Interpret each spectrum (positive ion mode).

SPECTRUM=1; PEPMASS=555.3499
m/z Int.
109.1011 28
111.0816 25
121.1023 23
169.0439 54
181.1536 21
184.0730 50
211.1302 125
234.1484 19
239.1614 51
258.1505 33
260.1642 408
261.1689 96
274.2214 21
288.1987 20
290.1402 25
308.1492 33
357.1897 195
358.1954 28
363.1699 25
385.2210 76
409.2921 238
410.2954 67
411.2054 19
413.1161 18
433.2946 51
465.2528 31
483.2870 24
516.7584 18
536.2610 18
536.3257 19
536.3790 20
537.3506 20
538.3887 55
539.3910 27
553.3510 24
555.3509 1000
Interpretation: The ion is C28H52NaO9+. Confidence 0.97. RT 8.0 min.
Peaks:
  m/z 109.1011 C8H13+
  m/z 211.1302 C10H20NaO3+
  m/z 433.2946 C26H41O5+
  m/z 483.2870 C24H44NaO8+ (C4H8O lost)
  m/z 555.3509 C28H52NaO9+ (precursor)

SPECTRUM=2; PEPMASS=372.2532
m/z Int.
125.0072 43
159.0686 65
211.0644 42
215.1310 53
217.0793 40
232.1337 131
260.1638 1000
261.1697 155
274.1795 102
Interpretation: Tentative composition C23H34NO3+. A better scan would help confirm this. Confidence 0.74. RT 8.1 min.
Peaks:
  m/z 232.1337 C14H18NO2+
  m/z 260.1638 C16H22NO2+
  m/z 274.1795 C17H24NO2+ (C6H10O lost)

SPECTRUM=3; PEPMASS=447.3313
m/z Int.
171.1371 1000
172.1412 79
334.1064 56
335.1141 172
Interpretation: [M+H]+ of C24H46O7; best candidate, uncertain: Tetraethylene glycol di(2-ethylhexanoate), CCCCC(CC)C(=O)OCCOCCOCCOCCOC(=O)C(CC)CCCC. Confidence 0.51. RT 8.4 min.
Candidates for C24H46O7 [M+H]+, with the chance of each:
  Tetraethylene glycol di(2-ethylhexanoate), CCCCC(CC)C(=O)OCCOCCOCCOCCOC(=O)C(CC)CCCC 0.51
  2-[2-[2-(2-octanoyloxyethoxy)ethoxy]ethoxy]ethyl octanoate, CCCCCCCC(=O)OCCOCCOCCOCCOC(=O)CCCCCCC 0.15
  CCCCCCCCCCCCCCCCCC(=O)OC1OC(CO)C(O)C(O)C1O 0.05
  other 0.29
Peaks:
  m/z 171.1371 C10H19O2+

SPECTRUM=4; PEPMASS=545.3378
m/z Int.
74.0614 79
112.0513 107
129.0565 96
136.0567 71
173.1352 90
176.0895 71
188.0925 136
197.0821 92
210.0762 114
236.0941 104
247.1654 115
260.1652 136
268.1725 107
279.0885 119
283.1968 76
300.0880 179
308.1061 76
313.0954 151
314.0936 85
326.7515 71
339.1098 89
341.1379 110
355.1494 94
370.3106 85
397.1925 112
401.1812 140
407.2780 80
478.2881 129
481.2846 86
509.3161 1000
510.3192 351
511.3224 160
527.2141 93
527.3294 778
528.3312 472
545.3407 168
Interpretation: Precursor loses H2O to 527.3294, 2 H2O to 509.3161. Formula: undetermined. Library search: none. RT 8.4 min.

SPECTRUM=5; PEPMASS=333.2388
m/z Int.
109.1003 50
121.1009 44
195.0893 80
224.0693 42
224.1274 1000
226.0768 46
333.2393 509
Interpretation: The ion is C19H34NaO3+. This ion alone may not settle the call. Much of the strong signal is not assigned to this ion. RT 8.4 min.

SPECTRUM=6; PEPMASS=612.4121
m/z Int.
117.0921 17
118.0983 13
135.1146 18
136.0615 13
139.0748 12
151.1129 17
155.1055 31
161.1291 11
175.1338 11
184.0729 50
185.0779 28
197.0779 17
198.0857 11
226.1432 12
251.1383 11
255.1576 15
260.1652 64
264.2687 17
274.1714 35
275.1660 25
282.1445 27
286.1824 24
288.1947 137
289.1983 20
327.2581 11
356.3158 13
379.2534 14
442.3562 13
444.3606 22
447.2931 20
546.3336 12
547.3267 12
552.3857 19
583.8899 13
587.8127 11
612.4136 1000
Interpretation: Low-mass fragments fit 118.0983 C4H12N3O+. Formula: undetermined. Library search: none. RT 8.3 min.

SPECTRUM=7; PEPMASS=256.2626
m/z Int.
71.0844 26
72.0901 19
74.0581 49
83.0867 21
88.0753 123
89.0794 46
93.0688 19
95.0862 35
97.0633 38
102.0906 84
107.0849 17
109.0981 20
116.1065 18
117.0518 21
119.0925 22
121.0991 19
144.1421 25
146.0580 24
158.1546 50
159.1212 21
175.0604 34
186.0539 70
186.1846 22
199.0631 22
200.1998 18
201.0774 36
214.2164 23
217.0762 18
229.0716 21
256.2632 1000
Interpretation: Ion C16H34NO+, likely [M+H]+ of C16H33NO; structure open. RT 8.2 min.

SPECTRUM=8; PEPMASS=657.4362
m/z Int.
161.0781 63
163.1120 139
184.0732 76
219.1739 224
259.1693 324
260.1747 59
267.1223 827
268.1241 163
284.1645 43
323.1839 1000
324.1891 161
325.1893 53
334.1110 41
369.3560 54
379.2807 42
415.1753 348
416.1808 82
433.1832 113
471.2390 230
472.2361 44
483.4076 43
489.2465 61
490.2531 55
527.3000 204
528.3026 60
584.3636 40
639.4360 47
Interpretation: [M+H]+ of C39H60O8; best candidate, uncertain: CC(C)(C)c1cc(CCC(=O)OCC(CO)(CO)COC(=O)CCc2cc(C(C)(C)C)c(O)c(C(C)(C)C)c2)cc(C(C)(C)C)c1O. Class: Benzene and substituted derivatives. Confidence 0.62. RT 8.5 min.
Candidates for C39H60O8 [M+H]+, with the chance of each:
  CC(C)(C)c1cc(CCC(=O)OCC(CO)(CO)COC(=O)CCc2cc(C(C)(C)C)c(O)c(C(C)(C)C)c2)cc(C(C)(C)C)c1O 0.62
  CC(C)(C)c1cc(CCC(=O)OCC(C)(COC(=O)CCc2cc(C(C)(C)C)c(O)c(C(C)(C)C)c2)C(O)O)cc(C(C)(C)C)c1O 0.07
  other 0.31
Peaks:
  m/z 163.1120 C11H15O+
  m/z 219.1739 C15H23O+
  m/z 259.1693 C17H23O2+
  m/z 267.1223 C14H19O5+
  m/z 323.1839 C18H27O5+
  m/z 379.2807 C23H39O4+
  m/z 415.1753 C23H27O7+
  m/z 433.1832 C23H29O8+
  m/z 471.2390 C27H35O7+
  m/z 489.2465 C27H37O8+
  m/z 527.3000 C31H43O7+

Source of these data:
Source: Pseudomonas aeruginosa
MS platform: impact
Preparation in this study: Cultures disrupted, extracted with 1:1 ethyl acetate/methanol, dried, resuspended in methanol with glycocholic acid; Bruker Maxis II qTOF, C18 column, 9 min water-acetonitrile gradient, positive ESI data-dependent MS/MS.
Time: 72 h
Medium: Soothill artificial sputum medium
Strain: PAO1
Porcine gastric mucin % w/v: 0.5
Setting: static 24-well plate, 37 C
Study: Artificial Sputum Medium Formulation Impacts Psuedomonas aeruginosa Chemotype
Keywords: artificial sputum medium, ASM, Biofilm
